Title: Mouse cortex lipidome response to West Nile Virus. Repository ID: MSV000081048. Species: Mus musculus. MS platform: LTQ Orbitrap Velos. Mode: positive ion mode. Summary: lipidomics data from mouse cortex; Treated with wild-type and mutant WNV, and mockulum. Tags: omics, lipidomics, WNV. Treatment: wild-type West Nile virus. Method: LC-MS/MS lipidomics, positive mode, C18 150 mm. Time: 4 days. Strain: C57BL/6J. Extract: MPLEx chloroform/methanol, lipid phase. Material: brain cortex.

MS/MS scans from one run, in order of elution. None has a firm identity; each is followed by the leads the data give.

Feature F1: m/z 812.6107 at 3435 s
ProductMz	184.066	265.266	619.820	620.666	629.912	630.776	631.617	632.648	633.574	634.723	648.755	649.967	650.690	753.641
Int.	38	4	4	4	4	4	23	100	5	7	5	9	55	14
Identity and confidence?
Tentative composition C46H87NO8P+. This scan alone may not settle the call.

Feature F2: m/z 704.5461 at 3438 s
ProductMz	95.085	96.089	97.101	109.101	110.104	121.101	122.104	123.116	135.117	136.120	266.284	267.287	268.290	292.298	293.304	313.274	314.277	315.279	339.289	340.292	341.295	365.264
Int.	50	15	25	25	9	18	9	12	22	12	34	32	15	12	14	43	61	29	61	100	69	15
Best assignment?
Fragments with one fitting formula: 135.117 C10H15+, 123.116 C9H15+, 121.101 C9H13+, 109.101 C8H13+, 97.101 C7H13+, 95.085 C7H11+. Formula: undetermined. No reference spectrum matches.

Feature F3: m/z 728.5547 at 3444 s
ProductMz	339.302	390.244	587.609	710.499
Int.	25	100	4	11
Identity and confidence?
Tentative composition C41H79NO7P+. This scan alone may not settle the call.

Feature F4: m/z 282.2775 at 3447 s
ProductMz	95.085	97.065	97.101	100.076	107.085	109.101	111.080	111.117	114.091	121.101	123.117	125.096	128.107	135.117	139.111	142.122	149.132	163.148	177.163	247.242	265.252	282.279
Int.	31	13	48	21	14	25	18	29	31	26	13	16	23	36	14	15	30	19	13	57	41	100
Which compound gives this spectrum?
Tentatively the lipid FA 18:1 amide (C18H35NO, [M+H]+).
Peak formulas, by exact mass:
  95.085 C7H11+
  97.065 C6H9O+
  97.101 C7H13+
  100.076 C5H10NO+
  107.085 C8H11+
  109.101 C8H13+
  111.080 C7H11O+
  111.117 C8H15+
  114.091 C6H12NO+
  121.101 C9H13+
  123.117 C9H15+
  125.096 C8H13O+
  128.107 C7H14NO+
  135.117 C10H15+
  139.111 C9H15O+
  142.122 C8H16NO+
  149.132 C11H17+
  247.242 C18H31+ loss of H2O + NH3
  265.252 C18H33O+ loss of NH3
  282.279 C18H36NO+ precursor

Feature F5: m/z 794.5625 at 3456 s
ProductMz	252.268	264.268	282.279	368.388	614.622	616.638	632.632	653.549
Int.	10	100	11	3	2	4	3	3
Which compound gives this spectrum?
Tentative composition C45H81NO8P+. Likely class: Glycerophospholipids.
Peak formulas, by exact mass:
  252.268 C17H34N+
  264.268 C18H34N+
  282.279 C18H36NO+

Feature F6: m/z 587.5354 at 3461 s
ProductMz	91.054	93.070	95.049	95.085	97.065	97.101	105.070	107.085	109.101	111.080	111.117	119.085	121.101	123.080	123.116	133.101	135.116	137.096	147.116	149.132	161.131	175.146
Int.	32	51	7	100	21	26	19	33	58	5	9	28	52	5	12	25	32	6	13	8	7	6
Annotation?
Tentative composition C39H71O3+.
Peak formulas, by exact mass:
  91.054 C7H7+
  93.070 C7H9+
  95.049 C6H7O+
  95.085 C7H11+
  97.065 C6H9O+
  97.101 C7H13+
  105.070 C8H9+
  107.085 C8H11+
  109.101 C8H13+
  111.080 C7H11O+
  111.117 C8H15+
  119.085 C9H11+
  121.101 C9H13+
  123.080 C8H11O+
  123.116 C9H15+
  133.101 C10H13+
  135.116 C10H15+
  137.096 C9H13O+
  147.116 C11H15+
  149.132 C11H17+
  161.131 C12H17+

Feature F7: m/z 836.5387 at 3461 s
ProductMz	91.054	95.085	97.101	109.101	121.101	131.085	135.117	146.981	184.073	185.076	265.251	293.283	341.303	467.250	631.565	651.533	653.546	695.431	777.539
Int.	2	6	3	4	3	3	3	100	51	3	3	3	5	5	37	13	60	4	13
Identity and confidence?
Tentative composition C46H79NO10P+.
Peak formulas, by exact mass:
  95.085 C7H11+
  184.073 C5H15NO4P+
  341.303 C21H41O3+
  631.565 C41H75O4+
  653.546 C43H73O4+
  777.539 C45H78O8P+ loss of CHNO2

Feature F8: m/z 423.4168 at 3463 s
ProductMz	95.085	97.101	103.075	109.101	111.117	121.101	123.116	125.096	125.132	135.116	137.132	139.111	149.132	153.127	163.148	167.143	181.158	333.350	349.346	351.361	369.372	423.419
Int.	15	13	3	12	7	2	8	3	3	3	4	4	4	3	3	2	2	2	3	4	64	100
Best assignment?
Formula candidates: C28H55O2+, score 0.84. If C28H55O2+: main product ions: 369.372 C24H49O2+, 351.361 C24H47O+, 349.346 C24H45O+, 163.148 C12H19+, 153.127 C10H17O+, 149.132 C11H17+, 139.111 C9H15O+, 137.132 C10H17+, 135.116 C10H15+, 125.132 C9H17+, 125.096 C8H13O+, 123.116 C9H15+, 111.117 C8H15+, 109.101 C8H13+, 103.075 C5H11O2+, 97.101 C7H13+, 95.085 C7H11+. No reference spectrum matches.

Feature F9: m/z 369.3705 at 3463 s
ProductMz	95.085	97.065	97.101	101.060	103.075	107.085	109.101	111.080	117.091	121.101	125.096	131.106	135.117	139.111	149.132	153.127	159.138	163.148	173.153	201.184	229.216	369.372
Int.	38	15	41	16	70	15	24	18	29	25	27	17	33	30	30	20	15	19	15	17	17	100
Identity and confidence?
Tentative composition C24H49O2+.
Peak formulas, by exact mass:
  95.085 C7H11+
  97.065 C6H9O+
  97.101 C7H13+
  101.060 C5H9O2+
  103.075 C5H11O2+
  107.085 C8H11+
  109.101 C8H13+
  111.080 C7H11O+
  117.091 C6H13O2+
  121.101 C9H13+
  125.096 C8H13O+
  131.106 C7H15O2+
  135.117 C10H15+
  139.111 C9H15O+
  149.132 C11H17+
  153.127 C10H17O+
  159.138 C9H19O2+
  163.148 C12H19+
  173.153 C10H21O2+
  201.184 C12H25O2+
  229.216 C14H29O2+
  369.372 C24H49O2+ precursor

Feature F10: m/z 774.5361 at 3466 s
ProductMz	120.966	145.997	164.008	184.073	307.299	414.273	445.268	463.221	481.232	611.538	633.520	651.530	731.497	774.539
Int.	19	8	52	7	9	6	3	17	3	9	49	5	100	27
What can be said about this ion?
Tentative composition C43H78NNaO7P+. This scan alone may not settle the call.
Peak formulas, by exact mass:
  145.997 C2H6NNaO3P+
  164.008 C2H8NNaO4P+
  307.299 C21H39O+
  414.273 C20H42NNaO4P+
  463.221 C23H37NaO6P+
  633.520 C41H70NaO3+
  731.497 C41H73NaO7P+ loss of C2H5N
  774.539 C43H78NNaO7P+ precursor

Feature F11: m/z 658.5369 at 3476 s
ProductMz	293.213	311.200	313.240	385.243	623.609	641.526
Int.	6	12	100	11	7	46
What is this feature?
Tentative composition C41H72NO5+.
Peak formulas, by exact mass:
  311.200 C21H27O2+
  313.240 C21H31NO+•

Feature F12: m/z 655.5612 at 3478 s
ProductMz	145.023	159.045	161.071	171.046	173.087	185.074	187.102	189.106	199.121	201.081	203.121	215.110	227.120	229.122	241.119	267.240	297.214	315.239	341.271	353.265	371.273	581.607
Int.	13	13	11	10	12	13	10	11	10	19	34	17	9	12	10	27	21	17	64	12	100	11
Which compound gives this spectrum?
Ion formula C43H75O4+; adduct and structure open. This scan alone may not settle the call.

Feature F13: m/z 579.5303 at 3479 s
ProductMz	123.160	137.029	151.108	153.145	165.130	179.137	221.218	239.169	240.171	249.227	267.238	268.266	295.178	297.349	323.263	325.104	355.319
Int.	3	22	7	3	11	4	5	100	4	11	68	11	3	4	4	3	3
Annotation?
Ion formula C37H71O4+; adduct and structure open. This scan alone may not settle the call.

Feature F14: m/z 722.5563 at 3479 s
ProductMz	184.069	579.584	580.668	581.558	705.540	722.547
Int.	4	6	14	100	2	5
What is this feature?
Tentative composition C39H79NO8P+. What was isolated is the M+2 isotope of that ion.

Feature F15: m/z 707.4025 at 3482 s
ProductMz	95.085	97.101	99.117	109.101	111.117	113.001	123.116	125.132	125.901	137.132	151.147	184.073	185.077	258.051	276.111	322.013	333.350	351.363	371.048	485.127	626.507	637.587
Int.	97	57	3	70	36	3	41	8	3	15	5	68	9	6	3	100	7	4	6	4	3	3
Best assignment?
Fragments with one fitting formula: 137.132 C10H17+, 125.132 C9H17+, 123.116 C9H15+, 111.117 C8H15+, 109.101 C8H13+, 97.101 C7H13+, 95.085 C7H11+. Formula candidates: C44H55N2O6+, score 0.12. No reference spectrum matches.

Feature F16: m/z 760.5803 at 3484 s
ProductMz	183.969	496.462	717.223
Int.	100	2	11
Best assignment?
Tentative composition C42H83NO8P+. This scan alone may not settle the call. Some main peaks are unassigned, so the spectrum may be mixed.

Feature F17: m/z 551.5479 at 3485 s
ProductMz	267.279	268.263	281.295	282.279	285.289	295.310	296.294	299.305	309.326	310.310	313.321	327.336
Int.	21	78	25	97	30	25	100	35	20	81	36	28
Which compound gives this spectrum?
[M+H]+ of C35H70N2O2; a weak lead is N-[2-(hexadecanoylamino)ethyl]heptadecanamide, CCCCCCCCCCCCCCCCC(=O)NCCNC(=O)CCCCCCCCCCCCCCC or something close to it. Likely class: Fatty Acyls.
Peak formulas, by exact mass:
  267.279 C17H35N2+
  268.263 C17H34NO+
  281.295 C18H37N2+
  282.279 C18H36NO+
  285.289 C17H37N2O+
  295.310 C19H39N2+
  296.294 C19H38NO+
  299.305 C18H39N2O+
  309.326 C20H41N2+
  310.310 C20H40NO+
  313.321 C19H41N2O+
  327.336 C20H43N2O+
Possible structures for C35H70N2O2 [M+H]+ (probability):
  0.57 N-[2-(hexadecanoylamino)ethyl]heptadecanamide, CCCCCCCCCCCCCCCCC(=O)NCCNC(=O)CCCCCCCCCCCCCCC
  0.08 N-[3-(hexadecanoylamino)propyl]hexadecanamide, CCCCCCCCCCCCCCCC(=O)NCCCNC(=O)CCCCCCCCCCCCCCC
  0.35 something else

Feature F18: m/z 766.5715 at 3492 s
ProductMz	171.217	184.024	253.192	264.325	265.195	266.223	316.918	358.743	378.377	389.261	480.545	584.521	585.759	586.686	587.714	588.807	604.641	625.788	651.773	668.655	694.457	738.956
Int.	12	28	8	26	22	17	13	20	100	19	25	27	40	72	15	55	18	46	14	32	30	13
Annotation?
Tentative composition C44H81NO7P+. Some main peaks are unassigned, so the spectrum may be mixed.

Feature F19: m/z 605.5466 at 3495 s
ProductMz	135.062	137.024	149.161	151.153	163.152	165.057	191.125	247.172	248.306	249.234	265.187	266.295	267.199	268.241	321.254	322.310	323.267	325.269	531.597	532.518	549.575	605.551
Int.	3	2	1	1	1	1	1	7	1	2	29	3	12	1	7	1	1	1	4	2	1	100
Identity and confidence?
Ion formula C39H73O4+; adduct and structure open. This scan alone may not settle the call.

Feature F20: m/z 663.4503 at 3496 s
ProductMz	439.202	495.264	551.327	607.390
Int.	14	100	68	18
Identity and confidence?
Likely Tris(2,4-di-tert-butylphenyl)phosphate, CC(C)(C)c1ccc(OP(=O)(Oc2ccc(C(C)(C)C)cc2C(C)(C)C)Oc2ccc(C(C)(C)C)cc2C(C)(C)C)c(C(C)(C)C)c1 (C42H63O4P, [M+H]+).
Peak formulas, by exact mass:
  439.202 C26H32O4P+
  495.264 C30H40O4P+
  551.327 C34H48O4P+
  607.390 C38H56O4P+ loss of C4H8
Possible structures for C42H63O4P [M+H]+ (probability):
  0.80 Tris(2,4-di-tert-butylphenyl)phosphate, CC(C)(C)c1ccc(OP(=O)(Oc2ccc(C(C)(C)C)cc2C(C)(C)C)Oc2ccc(C(C)(C)C)cc2C(C)(C)C)c(C(C)(C)C)c1
  0.04 tris(3,5-ditert-butylphenyl) phosphate, CC(C)(C)c1cc(OP(=O)(Oc2cc(C(C)(C)C)cc(C(C)(C)C)c2)Oc2cc(C(C)(C)C)cc(C(C)(C)C)c2)cc(C(C)(C)C)c1
  0.16 something else

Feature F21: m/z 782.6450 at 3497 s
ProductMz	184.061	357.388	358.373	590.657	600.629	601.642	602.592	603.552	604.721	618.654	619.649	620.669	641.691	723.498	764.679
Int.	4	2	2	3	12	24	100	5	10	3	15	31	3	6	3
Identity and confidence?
Tentative composition C46H88NO8+.

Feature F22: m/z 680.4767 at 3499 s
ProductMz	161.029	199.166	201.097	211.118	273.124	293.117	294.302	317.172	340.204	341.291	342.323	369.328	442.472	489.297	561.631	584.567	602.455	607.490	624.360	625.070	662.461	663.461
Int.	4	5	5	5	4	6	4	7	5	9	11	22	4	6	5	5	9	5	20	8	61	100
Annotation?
Tentative composition C42H67NO4P+. Another ion of the same compound would help confirm this.
